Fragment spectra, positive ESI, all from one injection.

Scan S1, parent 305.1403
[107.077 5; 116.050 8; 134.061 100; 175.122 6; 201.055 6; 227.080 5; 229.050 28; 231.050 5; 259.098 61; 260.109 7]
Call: Best ion formula, uncertain: C17H21O5+. Some main peaks are unassigned, so the spectrum may be mixed. Retention 5.2 min.

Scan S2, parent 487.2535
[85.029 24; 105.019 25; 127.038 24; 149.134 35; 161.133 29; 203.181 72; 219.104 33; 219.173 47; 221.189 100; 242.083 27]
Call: Best ion formula, uncertain: C24H39O10+. This ion alone may not settle the call. Retention 3.4 min.

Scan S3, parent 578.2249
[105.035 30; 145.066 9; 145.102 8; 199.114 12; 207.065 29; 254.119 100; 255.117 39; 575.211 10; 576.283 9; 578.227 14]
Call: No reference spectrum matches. No confident formula. Losses from the precursor: C12H20O10 to 254.119. By mass alone: 145.102 C11H13+. Retention 3.2 min.

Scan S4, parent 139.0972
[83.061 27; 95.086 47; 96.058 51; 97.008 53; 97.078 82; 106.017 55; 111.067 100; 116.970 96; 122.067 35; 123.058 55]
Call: Best ion formula, uncertain: C6H11N4+. The call may need more than this one scan. Retention 13.1 min.

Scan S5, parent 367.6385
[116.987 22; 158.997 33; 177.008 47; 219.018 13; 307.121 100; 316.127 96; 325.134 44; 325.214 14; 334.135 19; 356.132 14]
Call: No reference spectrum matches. No confident formula. Retention 4.2 min.

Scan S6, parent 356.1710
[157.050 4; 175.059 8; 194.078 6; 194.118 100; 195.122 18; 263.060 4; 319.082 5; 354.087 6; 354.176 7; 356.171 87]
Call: Best ion formula, uncertain: C17H26NO7+. Confidence 0.60. Retention 0.5 min.
Annotated peaks: m/z 356.171 C17H26NO7+ (precursor); m/z 194.118 C11H16NO2+; m/z 157.050 C7H9O4+

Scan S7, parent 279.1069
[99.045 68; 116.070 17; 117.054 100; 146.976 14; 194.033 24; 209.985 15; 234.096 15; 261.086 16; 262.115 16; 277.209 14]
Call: Best ion formula, uncertain: C11H19O8+. A better scan would help confirm this. Some main peaks are unassigned, so the spectrum may be mixed. Retention 0.7 min.

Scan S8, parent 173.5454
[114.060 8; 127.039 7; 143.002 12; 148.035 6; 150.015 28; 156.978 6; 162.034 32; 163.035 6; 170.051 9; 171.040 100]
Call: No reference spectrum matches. No confident formula. Retention 0.6 min.

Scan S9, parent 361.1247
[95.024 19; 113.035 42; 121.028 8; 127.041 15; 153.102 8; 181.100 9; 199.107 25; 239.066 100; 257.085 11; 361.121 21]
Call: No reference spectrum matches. No confident formula. By mass alone: 113.035 C4H5N2O2+, 95.024 C4H3N2O+. Retention 1.0 min.

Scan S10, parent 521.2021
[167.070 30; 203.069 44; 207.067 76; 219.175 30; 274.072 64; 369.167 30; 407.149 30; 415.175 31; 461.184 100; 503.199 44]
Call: Best ion formula, uncertain: C26H33O11+. This ion alone may not settle the call. Retention 3.5 min.

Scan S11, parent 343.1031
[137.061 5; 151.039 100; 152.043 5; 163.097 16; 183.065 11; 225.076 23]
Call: Best ion formula, uncertain: C15H19O9+. Confidence 0.60. Retention 1.2 min.
Annotated peaks: m/z 225.076 C11H13O5+; m/z 183.065 C9H11O4+; m/z 163.097 C7H15O4+; m/z 151.039 C8H7O3+; m/z 137.061 C8H9O2+

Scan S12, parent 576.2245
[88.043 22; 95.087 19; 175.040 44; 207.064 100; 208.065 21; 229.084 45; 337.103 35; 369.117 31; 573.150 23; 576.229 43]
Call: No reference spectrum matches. No confident formula. Retention 3.3 min.

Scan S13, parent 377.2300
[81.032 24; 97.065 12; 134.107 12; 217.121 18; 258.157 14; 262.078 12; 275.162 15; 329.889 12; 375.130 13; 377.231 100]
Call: Best ion formula, uncertain: C20H34NaO5+. Retention 5.7 min.

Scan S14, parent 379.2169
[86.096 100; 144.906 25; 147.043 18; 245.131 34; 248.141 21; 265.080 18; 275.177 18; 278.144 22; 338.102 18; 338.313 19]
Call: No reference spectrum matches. No confident formula. By mass alone: 86.096 C5H12N+. Possible markers: 86.096 (leucine or isoleucine immonium). Retention 4.2 min.

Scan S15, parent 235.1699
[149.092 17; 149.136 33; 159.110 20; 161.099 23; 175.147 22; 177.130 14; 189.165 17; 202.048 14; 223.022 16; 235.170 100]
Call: Best ion formula, uncertain: C15H23O2+. Some main peaks are unassigned, so the spectrum may be mixed. Retention 5.7 min.

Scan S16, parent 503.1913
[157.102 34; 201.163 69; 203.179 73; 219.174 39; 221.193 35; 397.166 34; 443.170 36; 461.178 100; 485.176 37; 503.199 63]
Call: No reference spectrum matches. No confident formula. Losses from the precursor: C2H4O2 to 443.170. By mass alone: 157.102 C12H13+. Retention 3.5 min.

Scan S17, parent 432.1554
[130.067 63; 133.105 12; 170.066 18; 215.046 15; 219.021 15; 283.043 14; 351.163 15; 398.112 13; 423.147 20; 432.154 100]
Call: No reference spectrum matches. No confident formula. Retention 4.6 min.

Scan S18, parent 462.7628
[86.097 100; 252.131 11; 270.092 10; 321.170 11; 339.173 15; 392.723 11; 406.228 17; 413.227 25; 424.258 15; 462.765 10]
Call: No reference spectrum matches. No confident formula. By mass alone: 86.097 C5H12N+. Possible markers: 86.097 (leucine or isoleucine immonium). Retention 4.4 min.

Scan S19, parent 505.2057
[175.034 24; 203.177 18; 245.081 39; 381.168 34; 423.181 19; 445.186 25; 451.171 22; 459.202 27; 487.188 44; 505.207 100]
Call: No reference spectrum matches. No confident formula. Losses from the precursor: CH2O2 to 459.202, C2H4O2 to 445.186. Retention 3.7 min.

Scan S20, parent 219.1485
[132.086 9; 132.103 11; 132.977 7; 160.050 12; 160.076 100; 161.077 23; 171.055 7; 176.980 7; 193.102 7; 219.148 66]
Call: The ion is C13H19N2O+. A better scan would help confirm this. Confidence 0.96. Retention 0.9 min.
Annotated peaks: m/z 219.148 C13H19N2O+ (precursor); m/z 160.076 C10H10NO+ loss of C3H9N
Possible structures for C13H19N2O [M]+ (probability): Cinobufotenine, C[N+](C)(C)CCc1c[nH]c2ccc(O)cc12 0.30; 2-(4-hydroxy-1H-indol-3-yl)ethyl-trimethylazanium, C[N+](C)(C)CCc1c[nH]c2cccc(O)c12 0.03; not listed 0.67

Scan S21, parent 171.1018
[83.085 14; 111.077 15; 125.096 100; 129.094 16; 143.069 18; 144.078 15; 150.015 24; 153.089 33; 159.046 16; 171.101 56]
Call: C9H15O3+; most likely C9H14O3 as [M+H]+. No structure assigned. Retention 2.0 min.

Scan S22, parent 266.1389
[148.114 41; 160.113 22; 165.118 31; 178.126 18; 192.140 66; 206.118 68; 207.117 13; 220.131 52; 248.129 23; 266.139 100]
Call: The ion is C14H20NO4+. A better scan would help confirm this. Retention 3.0 min.

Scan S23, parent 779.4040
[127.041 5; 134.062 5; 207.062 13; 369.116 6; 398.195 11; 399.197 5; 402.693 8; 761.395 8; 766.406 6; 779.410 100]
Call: Best ion formula, uncertain: C37H56N8NaO9+. This ion alone may not settle the call. Confidence 0.64. Retention 4.2 min.
Annotated peaks: m/z 779.410 C37H56N8NaO9+ (precursor); m/z 761.395 C37H54N8NaO8+ loss of H2O

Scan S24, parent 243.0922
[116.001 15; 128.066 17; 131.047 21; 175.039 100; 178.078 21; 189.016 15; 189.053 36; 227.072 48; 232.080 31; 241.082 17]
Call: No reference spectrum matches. No confident formula. Retention 5.9 min.

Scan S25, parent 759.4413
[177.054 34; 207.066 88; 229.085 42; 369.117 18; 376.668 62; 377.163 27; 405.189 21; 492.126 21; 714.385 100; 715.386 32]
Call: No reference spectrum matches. No confident formula. Losses from the precursor: C2H7N to 714.385. Retention 3.6 min.

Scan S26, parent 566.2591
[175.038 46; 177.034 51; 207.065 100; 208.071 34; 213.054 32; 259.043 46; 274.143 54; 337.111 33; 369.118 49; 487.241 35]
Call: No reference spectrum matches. No confident formula. Retention 3.3 min.

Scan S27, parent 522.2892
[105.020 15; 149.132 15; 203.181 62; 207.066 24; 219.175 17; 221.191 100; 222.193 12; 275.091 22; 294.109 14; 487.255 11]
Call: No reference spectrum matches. No confident formula. Retention 3.4 min.

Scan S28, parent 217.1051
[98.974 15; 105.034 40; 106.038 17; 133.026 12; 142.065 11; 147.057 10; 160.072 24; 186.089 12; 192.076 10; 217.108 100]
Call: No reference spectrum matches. No confident formula. Retention 1.2 min.

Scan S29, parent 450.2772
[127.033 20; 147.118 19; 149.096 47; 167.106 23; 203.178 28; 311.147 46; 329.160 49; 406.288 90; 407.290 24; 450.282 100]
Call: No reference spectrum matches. No confident formula. Losses from the precursor: CO2 to 406.288. By mass alone: 147.118 C11H15+. Retention 2.8 min.

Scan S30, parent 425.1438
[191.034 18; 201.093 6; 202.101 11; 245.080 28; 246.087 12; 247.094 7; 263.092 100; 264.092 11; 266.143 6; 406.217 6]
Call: Best ion formula, uncertain: C20H25O10+. A better scan would help confirm this. Confidence 0.69. Retention 2.2 min.
Annotated peaks: m/z 263.092 C14H15O5+; m/z 245.080 C14H13O4+; m/z 191.034 C10H7O4+
Possible structures for C20H24O10 [M+H]+ (probability): CC1(C)Oc2c(cc3ccc(=O)oc3c2O)CC1OC1OC(CO)C(O)C(O)C1O 0.09; Smyrindioloside, CC(C)(OC1OC(CO)C(O)C(O)C1O)C1Oc2cc3oc(=O)ccc3cc2C1O 0.07; CC(C)(OC1OC(CO)C(O)C(O)C1O)C1Cc2c(cc3oc(=O)ccc3c2O)O1 0.03; not listed 0.81

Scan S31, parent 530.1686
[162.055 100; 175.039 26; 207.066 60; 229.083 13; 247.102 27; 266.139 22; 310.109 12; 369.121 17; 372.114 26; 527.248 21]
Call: C26H28NO11+; most likely C26H27NO11 as [M+H]+. No structure assigned. A better scan would help confirm this. Confidence 0.84. Retention 3.3 min.
Annotated peaks: m/z 369.121 C20H19NO6+•; m/z 310.109 C18H16NO4+; m/z 266.139 C14H20NO4+; m/z 207.066 C11H11O4+; m/z 175.039 C10H7O3+; m/z 162.055 C9H8NO2+

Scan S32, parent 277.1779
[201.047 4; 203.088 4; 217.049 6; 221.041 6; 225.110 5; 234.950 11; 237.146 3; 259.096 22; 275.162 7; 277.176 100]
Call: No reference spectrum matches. No confident formula. Retention 4.4 min.

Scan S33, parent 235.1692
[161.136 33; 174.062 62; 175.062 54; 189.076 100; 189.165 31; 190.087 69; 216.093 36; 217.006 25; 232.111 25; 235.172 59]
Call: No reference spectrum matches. No confident formula. Losses from the precursor: CH2O2 to 189.165. Retention 1.5 min.

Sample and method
Organism: Citrus sinensis
Acquired on: maXis 4G
Preparation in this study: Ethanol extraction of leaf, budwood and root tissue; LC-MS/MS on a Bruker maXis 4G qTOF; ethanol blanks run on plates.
Setting: orchard grove
Material: Leaf
Genotype: rootstock Swingle
Extract: ethanol
Strain: Valencia scion
Disease rating: 3
Project: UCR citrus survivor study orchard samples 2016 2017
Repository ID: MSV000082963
